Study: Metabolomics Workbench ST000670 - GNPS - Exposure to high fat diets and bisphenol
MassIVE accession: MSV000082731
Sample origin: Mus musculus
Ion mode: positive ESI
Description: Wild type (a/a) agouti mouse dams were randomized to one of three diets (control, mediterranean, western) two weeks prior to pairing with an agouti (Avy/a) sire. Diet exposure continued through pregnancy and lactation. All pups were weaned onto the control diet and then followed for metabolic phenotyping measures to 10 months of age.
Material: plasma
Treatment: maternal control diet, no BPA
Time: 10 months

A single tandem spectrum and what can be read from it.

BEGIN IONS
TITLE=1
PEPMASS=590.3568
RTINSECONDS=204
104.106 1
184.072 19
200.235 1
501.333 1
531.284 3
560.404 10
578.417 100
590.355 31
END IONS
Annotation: Ion formula probably C28H58KNO7P+. Another ion of the same compound would help confirm this. Some main peaks are unassigned, so the spectrum may be mixed.
